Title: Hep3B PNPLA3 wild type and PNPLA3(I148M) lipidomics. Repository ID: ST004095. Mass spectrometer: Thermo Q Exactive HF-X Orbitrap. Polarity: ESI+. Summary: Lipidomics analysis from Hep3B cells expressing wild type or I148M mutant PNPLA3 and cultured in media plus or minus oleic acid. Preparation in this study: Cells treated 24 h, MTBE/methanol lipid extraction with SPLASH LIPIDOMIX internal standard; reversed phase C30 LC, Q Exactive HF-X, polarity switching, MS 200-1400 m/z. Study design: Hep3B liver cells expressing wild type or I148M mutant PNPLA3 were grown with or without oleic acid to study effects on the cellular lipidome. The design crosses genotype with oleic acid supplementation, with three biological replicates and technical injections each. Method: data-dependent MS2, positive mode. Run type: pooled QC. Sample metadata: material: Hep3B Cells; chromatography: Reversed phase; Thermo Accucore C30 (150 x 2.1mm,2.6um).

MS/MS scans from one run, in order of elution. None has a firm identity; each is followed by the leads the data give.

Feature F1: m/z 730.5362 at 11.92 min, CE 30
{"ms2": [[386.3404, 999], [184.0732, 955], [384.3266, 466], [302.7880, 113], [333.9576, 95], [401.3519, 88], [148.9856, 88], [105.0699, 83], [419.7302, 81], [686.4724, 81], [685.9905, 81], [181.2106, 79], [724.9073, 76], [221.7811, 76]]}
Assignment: Fragments: 384.3266 C26H42NO+, 184.0732 C5H15NO4P+, 105.0699 C8H9+. C40H77NO8P+; most likely C40H76NO8P as [M+H]+. No structure assigned. Estimated probability 0.74. The spectrum may be mixed.

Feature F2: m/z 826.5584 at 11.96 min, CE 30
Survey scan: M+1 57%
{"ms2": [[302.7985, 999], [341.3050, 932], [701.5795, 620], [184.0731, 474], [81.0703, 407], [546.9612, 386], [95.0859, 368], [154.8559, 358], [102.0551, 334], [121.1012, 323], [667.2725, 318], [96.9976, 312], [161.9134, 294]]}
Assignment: Best ion formula, uncertain: C45H81NO10P+. The call may need more than this one scan.

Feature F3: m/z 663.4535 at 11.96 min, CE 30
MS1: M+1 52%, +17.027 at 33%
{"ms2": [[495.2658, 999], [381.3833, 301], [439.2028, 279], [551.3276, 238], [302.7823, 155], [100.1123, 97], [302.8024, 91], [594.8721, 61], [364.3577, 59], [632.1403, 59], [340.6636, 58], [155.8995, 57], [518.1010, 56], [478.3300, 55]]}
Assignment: C42H64O4P+; most likely C42H63O4P as [M+H]+. No structure assigned. Estimated probability 0.77.
Structure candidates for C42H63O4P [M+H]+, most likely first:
Tris(2,4-di-tert-butylphenyl)phosphate, CC(C)(C)c1ccc(OP(=O)(Oc2ccc(C(C)(C)C)cc2C(C)(C)C)Oc2ccc(C(C)(C)C)cc2C(C)(C)C)c(C(C)(C)C)c1: 0.30
tris(3,5-ditert-butylphenyl) phosphate, CC(C)(C)c1cc(OP(=O)(Oc2cc(C(C)(C)C)cc(C(C)(C)C)c2)Oc2cc(C(C)(C)C)cc(C(C)(C)C)c2)cc(C(C)(C)C)c1: 0.03
none of these: 0.67

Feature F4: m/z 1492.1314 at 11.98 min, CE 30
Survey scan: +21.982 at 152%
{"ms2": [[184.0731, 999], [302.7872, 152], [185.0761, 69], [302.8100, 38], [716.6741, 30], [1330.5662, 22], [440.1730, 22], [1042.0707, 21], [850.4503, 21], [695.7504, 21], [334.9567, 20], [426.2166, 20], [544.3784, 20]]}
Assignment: Likely the lipid PC 33:1 (C41H80NO8P, [2M+H]+). Another ion of the same compound would help confirm this. Estimated probability 0.88.

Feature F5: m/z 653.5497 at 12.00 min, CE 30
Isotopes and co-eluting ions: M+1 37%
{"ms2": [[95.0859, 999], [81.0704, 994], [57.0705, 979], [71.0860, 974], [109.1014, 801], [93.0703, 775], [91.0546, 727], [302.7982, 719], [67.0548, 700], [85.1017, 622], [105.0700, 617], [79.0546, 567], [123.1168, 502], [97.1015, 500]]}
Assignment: Peaks explained: 95.0859 C7H11+, 81.0704 C6H9+. C43H73O4+; most likely C43H74O5 as [M+H-H2O]+. No structure assigned. Likely class: Glycerolipids. Estimated probability 0.86.

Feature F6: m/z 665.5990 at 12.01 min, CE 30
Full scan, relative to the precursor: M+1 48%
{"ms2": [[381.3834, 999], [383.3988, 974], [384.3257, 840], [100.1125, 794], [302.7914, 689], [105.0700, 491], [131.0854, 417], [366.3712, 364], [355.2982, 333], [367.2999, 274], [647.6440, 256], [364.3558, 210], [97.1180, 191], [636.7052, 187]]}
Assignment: No formula scored well. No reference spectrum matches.

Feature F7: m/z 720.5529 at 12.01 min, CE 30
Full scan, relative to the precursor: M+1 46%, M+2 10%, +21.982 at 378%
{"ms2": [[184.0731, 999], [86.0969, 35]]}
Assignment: Likely the lipid PC 31:0 (C39H78NO8P, [M+H]+). Estimated probability 0.80.

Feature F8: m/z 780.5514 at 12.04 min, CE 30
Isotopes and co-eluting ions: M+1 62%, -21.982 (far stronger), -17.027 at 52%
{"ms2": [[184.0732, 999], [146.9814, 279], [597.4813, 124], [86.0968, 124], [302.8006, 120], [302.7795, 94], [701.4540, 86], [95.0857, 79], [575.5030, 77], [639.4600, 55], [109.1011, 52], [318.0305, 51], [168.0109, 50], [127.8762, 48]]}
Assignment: Best ion formula, uncertain: C42H80NNaO8P+. Likely class: Glycerophospholipids. Another ion of the same compound would help confirm this. Estimated probability 0.88.

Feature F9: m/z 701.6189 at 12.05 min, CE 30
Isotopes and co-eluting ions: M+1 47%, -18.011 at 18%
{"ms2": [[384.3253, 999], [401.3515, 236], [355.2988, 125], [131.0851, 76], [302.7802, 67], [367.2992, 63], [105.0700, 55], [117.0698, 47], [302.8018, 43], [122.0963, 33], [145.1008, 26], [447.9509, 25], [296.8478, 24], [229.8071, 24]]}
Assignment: Fragment formulas: 131.0851 C10H11+, 117.0698 C9H9+, 105.0700 C8H9+. Best ion formula, uncertain: C44H81N2O4+. Estimated probability 0.67.
Structure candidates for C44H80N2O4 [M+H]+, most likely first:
CCCCCCC(O)CCCCCCCCCCC(=O)NCc1cccc(CNC(=O)CCCCCCCCCCC(O)CCCCCC)c1: 0.49
none of these: 0.51

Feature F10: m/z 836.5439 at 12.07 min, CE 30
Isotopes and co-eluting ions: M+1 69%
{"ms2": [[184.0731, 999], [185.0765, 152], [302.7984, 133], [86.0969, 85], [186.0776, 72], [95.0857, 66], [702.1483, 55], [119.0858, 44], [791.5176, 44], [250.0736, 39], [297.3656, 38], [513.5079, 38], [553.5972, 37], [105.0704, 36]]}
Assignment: No formula scored well. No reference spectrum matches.

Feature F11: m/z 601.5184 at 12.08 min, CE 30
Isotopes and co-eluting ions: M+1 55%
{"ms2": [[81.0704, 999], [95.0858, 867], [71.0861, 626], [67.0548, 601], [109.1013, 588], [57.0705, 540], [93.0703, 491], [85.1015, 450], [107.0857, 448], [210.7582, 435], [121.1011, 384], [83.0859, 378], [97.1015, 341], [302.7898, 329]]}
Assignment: Main product ions: 95.0858 C7H11+, 81.0704 C6H9+, 71.0861 C5H11+, 67.0548 C5H7+. C39H69O4+; most likely C39H70O5 as [M+H-H2O]+. No structure assigned. Likely class: Glycerolipids. Estimated probability 0.87.

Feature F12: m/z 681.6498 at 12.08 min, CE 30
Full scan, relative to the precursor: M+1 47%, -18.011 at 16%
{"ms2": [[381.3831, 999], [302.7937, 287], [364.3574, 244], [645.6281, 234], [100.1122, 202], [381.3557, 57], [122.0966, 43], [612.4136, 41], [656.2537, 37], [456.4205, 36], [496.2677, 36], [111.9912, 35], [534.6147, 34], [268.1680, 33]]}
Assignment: Ion formula C42H85N2O4+; adduct and structure open.

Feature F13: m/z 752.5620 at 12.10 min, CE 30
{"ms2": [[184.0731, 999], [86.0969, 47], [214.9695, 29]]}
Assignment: Candidate ion formulas, none certain: C41H79NNaO9+ (score 0.16, explains 78%). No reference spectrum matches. The spectrum may be mixed.

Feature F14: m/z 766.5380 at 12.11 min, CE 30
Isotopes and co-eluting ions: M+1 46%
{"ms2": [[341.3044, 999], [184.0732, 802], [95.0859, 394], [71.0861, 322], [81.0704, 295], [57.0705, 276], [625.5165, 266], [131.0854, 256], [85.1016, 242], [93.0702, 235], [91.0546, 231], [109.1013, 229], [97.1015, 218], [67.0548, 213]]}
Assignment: Ion formula C43H77NO8P+; adduct and structure open. Likely class: Glycerophospholipids. Estimated probability 1.00.

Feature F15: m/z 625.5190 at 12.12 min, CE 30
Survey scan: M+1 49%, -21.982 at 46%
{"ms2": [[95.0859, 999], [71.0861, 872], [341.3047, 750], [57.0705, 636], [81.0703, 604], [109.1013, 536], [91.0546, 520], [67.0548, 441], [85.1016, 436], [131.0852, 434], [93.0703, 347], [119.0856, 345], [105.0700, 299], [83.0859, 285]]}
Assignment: Fragment formulas: 95.0859 C7H11+, 81.0703 C6H9+, 71.0861 C5H11+, 57.0705 C4H9+. C41H69O4+; most likely C41H70O5 as [M+H-H2O]+. No structure assigned. Likely class: Glycerolipids. Estimated probability 0.83.

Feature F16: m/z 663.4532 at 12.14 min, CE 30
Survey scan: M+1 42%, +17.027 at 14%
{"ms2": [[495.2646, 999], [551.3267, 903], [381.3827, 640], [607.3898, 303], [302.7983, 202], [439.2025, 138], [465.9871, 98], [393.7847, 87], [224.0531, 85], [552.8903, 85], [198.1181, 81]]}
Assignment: Best ion formula, uncertain: C42H64O4P+. A better scan would help confirm this.

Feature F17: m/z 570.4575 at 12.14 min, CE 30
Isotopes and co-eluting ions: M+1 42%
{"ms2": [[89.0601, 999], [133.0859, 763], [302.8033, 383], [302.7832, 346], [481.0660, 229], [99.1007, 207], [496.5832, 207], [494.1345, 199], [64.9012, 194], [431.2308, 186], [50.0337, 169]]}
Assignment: No formula scored well. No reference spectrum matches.

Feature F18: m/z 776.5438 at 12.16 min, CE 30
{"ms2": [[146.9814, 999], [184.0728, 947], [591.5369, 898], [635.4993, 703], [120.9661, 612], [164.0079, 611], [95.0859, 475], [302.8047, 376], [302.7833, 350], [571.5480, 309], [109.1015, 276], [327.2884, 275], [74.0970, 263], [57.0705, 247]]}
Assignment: Best ion formula, uncertain: C41H79NO10P+. The spectrum may be mixed.

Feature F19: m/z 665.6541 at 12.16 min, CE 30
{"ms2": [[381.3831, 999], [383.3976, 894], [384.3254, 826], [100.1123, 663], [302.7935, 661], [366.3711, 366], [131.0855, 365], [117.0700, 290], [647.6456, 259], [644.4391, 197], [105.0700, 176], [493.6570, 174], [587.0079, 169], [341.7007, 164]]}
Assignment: Best ion formula, uncertain: C42H85N2O3+. The call may need more than this one scan. The spectrum may be mixed.

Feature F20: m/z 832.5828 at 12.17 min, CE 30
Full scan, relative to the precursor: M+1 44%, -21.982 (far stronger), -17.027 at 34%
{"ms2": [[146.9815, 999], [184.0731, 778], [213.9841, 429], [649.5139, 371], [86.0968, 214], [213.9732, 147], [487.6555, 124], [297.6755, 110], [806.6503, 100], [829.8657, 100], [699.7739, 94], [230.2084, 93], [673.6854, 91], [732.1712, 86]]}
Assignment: Likely the lipid PC 38:4 (C46H84NO8P, [M+Na]+). Another ion of the same compound would help confirm this. Estimated probability 0.89.

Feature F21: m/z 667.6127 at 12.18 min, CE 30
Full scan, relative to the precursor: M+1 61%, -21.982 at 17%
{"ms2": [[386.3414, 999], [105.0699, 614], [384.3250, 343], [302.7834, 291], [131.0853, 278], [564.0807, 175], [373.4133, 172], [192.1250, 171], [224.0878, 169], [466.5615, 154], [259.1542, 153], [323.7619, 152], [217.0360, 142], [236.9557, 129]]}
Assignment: No formula scored well. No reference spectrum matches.

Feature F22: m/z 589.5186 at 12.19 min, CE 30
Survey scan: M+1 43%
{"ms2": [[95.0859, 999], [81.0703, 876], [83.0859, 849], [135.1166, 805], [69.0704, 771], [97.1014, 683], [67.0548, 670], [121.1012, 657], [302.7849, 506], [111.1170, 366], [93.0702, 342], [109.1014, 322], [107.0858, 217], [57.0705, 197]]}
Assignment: Main product ions: 135.1166 C10H15+, 95.0859 C7H11+, 83.0859 C6H11+, 81.0703 C6H9+. C38H69O4+; most likely C38H70O5 as [M+H-H2O]+. No structure assigned. Likely class: Glycerolipids. Estimated probability 0.85.

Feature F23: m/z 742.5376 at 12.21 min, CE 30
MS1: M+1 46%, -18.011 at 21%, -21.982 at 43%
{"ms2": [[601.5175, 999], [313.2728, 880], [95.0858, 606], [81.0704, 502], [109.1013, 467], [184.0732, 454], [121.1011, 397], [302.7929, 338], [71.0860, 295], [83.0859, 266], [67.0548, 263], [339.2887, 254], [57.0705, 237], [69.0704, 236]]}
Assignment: Ion formula C41H77NO8P+; adduct and structure open. Estimated probability 1.00.

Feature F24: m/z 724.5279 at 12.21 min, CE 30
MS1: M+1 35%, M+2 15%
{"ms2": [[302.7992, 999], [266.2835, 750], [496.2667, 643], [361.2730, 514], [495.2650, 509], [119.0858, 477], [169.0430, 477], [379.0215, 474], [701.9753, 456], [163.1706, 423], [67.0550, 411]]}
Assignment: Best ion formula, uncertain: C41H75NO7P+. A better scan would help confirm this.

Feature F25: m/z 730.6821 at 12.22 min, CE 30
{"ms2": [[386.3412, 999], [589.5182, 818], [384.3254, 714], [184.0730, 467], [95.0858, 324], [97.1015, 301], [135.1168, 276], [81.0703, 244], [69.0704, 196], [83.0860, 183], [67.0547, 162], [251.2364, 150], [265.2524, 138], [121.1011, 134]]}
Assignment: No formula scored well. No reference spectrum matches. The spectrum may be mixed.

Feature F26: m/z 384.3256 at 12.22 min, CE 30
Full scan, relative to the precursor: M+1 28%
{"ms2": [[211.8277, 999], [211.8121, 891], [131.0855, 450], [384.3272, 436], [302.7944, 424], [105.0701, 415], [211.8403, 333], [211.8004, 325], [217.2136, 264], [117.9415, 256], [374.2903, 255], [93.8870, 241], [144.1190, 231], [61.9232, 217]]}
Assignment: Ion formula C26H42NO+; adduct and structure open. May be an in-source fragment. Much of the strong signal is not assigned to this ion.

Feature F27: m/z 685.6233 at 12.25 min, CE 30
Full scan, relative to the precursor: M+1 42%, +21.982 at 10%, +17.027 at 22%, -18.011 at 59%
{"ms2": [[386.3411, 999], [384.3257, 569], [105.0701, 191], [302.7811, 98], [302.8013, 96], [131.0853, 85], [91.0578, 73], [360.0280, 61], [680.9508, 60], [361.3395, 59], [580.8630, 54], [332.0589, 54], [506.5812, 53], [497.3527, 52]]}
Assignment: No formula scored well. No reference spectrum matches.

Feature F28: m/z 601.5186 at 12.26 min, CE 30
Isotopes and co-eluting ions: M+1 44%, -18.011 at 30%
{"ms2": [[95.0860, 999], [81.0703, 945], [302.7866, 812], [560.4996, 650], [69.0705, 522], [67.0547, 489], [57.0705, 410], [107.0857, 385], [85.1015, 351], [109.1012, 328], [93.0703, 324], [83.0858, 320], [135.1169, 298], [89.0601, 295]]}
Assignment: Best ion formula, uncertain: C39H69O4+.

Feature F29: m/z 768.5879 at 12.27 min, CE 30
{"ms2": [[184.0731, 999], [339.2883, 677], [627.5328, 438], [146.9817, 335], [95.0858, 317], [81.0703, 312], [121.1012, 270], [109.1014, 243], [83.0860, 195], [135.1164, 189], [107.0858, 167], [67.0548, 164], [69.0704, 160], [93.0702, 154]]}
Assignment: C44H83NO7P+; most likely C44H82NO7P as [M+H]+. No structure assigned. Likely class: Glycerophospholipids. Estimated probability 0.86. The spectrum may be mixed.
